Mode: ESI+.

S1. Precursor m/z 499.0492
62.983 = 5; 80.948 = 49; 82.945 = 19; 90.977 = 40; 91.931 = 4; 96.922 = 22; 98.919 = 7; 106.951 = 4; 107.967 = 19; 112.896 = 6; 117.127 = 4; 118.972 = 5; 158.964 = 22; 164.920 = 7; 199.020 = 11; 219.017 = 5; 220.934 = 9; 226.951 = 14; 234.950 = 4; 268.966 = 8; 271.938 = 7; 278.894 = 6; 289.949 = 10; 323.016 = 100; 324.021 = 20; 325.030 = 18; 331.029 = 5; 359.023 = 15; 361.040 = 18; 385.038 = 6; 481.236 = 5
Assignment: C21H16NaO13+; most likely C21H16O13 as [M+Na]+. No structure assigned. Some main peaks are unassigned, so the spectrum may be mixed. tR 125 s.

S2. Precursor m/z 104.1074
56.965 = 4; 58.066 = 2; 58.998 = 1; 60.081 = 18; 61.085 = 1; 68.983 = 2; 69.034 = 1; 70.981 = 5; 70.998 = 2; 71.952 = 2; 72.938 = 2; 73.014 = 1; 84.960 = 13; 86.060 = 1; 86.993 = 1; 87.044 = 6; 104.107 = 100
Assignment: Not annotated. tR 127 s.

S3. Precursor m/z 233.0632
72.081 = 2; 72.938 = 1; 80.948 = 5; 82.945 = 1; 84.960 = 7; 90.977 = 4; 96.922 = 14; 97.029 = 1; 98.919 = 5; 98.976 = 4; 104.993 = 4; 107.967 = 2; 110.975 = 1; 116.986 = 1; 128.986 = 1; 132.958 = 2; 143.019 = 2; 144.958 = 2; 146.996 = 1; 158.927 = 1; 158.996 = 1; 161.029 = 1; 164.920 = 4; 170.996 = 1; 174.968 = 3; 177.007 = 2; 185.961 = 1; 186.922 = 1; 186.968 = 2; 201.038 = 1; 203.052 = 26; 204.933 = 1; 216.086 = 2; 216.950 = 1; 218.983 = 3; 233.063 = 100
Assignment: Tentative composition C7H14NaO7+. This spectrum alone may not be enough to confirm it. tR 127 s.

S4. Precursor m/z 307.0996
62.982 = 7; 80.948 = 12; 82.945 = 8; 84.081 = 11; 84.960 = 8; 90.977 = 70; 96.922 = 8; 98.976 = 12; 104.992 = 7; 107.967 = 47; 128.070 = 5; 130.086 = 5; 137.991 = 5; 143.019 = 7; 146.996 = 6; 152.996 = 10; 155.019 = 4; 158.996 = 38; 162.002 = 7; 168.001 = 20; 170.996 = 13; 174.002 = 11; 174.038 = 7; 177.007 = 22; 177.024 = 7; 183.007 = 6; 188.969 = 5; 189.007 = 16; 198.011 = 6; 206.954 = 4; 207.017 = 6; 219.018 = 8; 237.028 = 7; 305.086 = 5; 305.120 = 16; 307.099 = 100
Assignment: Low-mass fragments fit 130.086 C6H12NO2+, 128.070 C6H10NO2+, 84.081 C5H10N+. tR 125 s.

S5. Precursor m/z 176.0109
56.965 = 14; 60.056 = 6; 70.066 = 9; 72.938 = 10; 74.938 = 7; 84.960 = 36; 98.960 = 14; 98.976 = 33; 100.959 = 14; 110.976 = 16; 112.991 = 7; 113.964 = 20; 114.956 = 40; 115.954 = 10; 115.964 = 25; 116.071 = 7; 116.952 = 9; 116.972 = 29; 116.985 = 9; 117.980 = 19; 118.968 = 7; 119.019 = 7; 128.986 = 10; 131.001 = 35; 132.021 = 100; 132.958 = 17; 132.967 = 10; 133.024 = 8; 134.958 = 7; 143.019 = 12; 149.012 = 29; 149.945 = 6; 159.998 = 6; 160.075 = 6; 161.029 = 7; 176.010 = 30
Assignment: Reads as inorganic or metal-containing ion. tR 125 s.

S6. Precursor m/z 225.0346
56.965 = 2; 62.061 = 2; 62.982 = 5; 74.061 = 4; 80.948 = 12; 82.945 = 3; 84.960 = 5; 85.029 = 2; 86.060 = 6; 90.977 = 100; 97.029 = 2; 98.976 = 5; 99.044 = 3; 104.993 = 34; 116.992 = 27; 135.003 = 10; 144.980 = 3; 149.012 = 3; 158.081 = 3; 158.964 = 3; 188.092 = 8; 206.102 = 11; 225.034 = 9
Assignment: Candidate ion formulas, none certain: C7H14O4PS+ 0.14. tR 125 s.

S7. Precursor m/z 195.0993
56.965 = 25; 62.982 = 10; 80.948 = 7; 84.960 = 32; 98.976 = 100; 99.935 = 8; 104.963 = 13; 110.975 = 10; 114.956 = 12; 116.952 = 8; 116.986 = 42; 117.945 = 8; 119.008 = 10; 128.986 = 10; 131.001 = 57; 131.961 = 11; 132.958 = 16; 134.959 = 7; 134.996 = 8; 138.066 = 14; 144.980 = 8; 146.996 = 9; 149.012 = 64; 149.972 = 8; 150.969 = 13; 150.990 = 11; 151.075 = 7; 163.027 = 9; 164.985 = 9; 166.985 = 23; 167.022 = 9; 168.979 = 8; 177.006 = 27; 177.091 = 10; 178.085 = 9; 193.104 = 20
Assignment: Unknown. tR 127 s.

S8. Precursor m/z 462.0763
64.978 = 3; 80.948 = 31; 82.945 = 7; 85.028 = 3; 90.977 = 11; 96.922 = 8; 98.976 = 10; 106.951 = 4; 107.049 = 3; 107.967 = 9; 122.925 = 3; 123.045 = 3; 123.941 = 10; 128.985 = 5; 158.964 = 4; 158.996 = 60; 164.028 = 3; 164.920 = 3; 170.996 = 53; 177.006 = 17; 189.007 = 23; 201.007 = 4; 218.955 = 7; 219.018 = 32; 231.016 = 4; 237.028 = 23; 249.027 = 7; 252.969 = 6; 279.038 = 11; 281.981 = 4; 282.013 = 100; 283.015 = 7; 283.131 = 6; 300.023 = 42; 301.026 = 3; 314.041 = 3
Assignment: Losses from the precursor: C6H10O5 to 300.023, C6H12O6 to 282.013. tR 126 s.

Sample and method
Species: Nelumbo nucifera
MS platform: Q Exactive
Study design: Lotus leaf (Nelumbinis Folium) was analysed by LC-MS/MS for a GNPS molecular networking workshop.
Sample: material: leaf; method: Q Exactive
Data set: Workshop molecular network
